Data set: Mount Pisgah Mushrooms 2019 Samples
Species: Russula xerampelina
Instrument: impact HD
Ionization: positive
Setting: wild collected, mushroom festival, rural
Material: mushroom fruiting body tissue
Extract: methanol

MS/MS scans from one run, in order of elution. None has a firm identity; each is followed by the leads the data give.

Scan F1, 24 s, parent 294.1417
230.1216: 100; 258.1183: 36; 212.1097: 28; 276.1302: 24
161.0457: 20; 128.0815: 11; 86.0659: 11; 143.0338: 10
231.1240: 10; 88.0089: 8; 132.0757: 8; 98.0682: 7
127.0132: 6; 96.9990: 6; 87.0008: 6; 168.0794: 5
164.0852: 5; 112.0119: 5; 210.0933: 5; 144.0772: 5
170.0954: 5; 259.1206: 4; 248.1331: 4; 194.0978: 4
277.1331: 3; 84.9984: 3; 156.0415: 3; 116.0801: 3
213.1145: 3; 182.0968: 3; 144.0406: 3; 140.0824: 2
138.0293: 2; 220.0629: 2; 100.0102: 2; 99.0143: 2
Mass differences fit H2O to 276.1302. By mass alone: 128.0815 C5H10N3O+.

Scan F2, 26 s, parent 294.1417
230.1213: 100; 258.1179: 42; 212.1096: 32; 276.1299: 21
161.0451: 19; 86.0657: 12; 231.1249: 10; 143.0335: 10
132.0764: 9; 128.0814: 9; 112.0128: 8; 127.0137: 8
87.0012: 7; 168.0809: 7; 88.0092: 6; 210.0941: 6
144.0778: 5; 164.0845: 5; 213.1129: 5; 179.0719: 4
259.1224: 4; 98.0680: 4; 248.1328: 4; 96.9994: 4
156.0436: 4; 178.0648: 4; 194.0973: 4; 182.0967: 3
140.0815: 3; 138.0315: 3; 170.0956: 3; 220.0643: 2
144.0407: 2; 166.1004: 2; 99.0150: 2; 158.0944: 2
Mass differences fit H2O to 276.1299. By mass alone: 128.0814 C5H10N3O+.

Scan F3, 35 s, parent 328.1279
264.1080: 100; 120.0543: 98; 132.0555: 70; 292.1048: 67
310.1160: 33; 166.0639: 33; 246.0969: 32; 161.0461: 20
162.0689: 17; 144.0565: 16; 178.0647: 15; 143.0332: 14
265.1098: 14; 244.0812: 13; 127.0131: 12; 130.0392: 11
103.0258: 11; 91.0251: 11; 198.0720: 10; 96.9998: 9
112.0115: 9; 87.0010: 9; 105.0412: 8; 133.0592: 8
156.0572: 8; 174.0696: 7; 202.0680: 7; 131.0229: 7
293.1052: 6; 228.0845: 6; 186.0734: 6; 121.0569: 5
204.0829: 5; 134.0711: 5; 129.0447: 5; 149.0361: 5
Mass differences fit H2O to 310.1160, 2 H2O to 292.1048. By mass alone: 134.0711 C7H8N3+, 132.0555 C7H6N3+, 130.0392 C7H4N3+. Candidate ion formulas, none certain: C15H19N3NaO4+ (73% of fragment height).

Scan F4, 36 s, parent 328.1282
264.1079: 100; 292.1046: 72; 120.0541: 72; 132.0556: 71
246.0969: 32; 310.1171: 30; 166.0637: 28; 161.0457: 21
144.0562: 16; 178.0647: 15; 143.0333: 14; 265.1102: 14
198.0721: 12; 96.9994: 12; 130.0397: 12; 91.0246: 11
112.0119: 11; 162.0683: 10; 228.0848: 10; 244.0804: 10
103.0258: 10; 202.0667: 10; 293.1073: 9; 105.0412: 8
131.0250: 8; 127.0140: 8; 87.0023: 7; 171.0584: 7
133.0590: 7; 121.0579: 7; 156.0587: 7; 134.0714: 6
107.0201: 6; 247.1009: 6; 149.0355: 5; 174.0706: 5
Mass differences fit H2O to 310.1171. By mass alone: 130.0397 C7H4N3+.

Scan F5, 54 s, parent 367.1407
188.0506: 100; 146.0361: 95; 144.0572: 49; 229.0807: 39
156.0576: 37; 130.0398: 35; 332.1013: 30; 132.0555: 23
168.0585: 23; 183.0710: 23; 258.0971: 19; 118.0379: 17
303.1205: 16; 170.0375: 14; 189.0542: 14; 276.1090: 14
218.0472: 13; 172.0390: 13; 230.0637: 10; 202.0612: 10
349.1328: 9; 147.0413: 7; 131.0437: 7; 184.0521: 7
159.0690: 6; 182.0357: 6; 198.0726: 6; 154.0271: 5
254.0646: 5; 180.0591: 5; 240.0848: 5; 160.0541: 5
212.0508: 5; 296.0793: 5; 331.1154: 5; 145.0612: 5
By mass alone: 132.0555 C7H6N3+, 130.0398 C7H4N3+.

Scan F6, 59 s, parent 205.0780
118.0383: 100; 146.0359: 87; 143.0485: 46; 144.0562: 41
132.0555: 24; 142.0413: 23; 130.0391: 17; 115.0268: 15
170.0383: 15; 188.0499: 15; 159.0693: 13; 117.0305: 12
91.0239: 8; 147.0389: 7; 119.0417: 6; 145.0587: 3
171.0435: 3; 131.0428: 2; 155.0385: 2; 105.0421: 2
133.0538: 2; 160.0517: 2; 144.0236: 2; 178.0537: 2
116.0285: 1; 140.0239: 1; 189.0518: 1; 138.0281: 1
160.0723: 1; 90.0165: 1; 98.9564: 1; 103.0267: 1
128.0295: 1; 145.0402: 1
Mass differences fit NH3 to 188.0499.

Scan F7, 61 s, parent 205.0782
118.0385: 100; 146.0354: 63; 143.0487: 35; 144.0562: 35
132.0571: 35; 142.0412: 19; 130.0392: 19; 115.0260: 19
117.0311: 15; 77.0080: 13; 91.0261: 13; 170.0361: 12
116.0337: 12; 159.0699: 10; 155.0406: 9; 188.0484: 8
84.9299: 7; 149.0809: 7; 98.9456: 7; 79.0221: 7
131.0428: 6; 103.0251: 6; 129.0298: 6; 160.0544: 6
Unassigned.

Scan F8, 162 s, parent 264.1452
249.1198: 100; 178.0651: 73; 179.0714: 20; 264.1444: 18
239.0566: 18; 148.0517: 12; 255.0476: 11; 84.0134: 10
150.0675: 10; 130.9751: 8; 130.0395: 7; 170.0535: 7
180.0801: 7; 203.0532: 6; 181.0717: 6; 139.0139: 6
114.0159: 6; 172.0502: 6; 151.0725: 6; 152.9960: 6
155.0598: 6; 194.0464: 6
By mass alone: 130.0395 C7H4N3+.

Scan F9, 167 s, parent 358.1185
343.0948: 100 "C20H13N3O3+•"; 201.1046: 16; 358.1169: 14 "C21H16N3O3+ precursor"; 190.0671: 13
228.0846: 11; 344.0938: 10; 86.0650: 10; 200.1213: 7
287.0402: 7; 132.0765: 7; 148.0528: 6; 299.1097: 4
178.0644: 4 "C13H8N+ loss of C8H8N2O3"; 116.0405: 4; 156.0779: 4; 141.0746: 4
240.0852: 4; 256.0838: 4; 166.0655: 3; 199.0653: 3
185.0790: 3; 211.0606: 3; 253.0683: 3
C21H16N3O3+; most likely C21H15N3O3 as [M+H]+. No structure assigned. A better scan would help confirm this.
Possible structures for C21H15N3O3 [M+H]+ (probability): COc1ccccc1-c1ccc(-n2ccc3[nH]c(=O)c(C#N)c(O)c32)cc1 0.10; not listed 0.90

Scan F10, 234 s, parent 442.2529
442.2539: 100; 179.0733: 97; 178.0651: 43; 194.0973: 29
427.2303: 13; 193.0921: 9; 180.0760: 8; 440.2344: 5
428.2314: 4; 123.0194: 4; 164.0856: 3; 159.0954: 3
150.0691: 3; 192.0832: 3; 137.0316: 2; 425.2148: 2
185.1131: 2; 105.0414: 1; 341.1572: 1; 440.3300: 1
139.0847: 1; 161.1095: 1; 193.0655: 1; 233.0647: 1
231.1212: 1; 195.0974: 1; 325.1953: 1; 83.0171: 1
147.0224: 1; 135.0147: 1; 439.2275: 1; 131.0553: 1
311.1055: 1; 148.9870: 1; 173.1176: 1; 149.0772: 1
Candidate ion formulas, none certain: C25H36N3O2S+ (84% of fragment height).

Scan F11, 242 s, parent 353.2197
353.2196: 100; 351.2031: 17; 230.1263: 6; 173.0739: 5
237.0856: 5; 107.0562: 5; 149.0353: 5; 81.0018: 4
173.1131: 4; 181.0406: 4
Tentative composition C20H30N2NaO2+. A better scan would help confirm this.

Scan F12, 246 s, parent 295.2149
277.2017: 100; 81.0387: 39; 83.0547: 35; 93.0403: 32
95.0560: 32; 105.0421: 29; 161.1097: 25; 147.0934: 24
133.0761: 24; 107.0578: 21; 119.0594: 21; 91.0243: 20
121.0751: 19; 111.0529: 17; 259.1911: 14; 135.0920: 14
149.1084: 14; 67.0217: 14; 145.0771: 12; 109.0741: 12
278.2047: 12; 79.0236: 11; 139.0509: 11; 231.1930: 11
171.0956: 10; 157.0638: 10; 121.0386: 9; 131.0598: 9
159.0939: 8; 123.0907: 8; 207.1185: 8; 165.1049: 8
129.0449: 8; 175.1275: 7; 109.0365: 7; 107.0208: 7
By mass alone: 135.0920 C8H11N2+, 133.0761 C8H9N2+, 131.0598 C8H7N2+.

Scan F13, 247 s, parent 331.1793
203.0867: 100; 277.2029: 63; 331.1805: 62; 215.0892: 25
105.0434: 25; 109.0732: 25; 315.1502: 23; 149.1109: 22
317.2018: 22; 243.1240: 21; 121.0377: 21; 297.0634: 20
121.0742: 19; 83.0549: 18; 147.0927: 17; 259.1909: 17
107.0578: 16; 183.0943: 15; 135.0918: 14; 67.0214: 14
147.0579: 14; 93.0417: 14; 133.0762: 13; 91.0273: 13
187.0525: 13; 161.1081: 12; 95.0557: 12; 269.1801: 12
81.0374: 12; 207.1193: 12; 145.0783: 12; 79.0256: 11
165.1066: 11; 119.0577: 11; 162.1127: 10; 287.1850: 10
By mass alone: 162.1127 C7H16NO3+, 135.0918 C8H11N2+, 133.0762 C8H9N2+.

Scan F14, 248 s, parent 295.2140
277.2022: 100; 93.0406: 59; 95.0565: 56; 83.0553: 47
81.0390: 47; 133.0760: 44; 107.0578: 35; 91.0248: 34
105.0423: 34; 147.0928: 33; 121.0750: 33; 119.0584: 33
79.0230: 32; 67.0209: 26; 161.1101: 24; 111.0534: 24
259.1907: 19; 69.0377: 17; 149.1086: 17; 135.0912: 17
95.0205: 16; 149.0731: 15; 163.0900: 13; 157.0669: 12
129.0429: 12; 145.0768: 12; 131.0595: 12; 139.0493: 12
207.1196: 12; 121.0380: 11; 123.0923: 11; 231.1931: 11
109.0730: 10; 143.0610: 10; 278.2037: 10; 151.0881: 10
Mass differences fit H2O to 277.2022. By mass alone: 135.0912 C8H11N2+, 133.0760 C8H9N2+, 123.0923 C7H11N2+.

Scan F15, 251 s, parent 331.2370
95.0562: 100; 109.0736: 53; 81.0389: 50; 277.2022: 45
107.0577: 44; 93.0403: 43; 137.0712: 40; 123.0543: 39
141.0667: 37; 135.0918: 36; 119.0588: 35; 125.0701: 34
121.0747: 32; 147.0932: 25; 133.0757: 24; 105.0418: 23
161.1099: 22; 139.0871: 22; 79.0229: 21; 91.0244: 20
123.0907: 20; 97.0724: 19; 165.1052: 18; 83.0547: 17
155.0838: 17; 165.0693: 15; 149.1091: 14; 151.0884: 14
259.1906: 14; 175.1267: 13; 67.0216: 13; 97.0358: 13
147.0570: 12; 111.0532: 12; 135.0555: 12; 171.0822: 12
By mass alone: 139.0871 C7H11N2O+, 137.0712 C7H9N2O+, 135.0918 C8H11N2+, 133.0757 C8H9N2+.

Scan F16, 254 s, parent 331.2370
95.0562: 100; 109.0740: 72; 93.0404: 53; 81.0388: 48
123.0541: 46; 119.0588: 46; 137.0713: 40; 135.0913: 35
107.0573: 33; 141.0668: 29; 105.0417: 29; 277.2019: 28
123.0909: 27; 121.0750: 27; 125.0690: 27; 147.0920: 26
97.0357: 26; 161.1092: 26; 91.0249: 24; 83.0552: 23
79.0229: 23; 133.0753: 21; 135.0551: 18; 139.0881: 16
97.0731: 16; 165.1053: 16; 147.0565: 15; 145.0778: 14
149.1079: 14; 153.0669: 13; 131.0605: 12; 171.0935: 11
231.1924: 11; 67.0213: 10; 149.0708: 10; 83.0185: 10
By mass alone: 147.0920 C9H11N2+, 137.0713 C7H9N2O+, 135.0913 C8H11N2+, 133.0753 C8H9N2+, 131.0605 C8H7N2+, 123.0909 C7H11N2+.
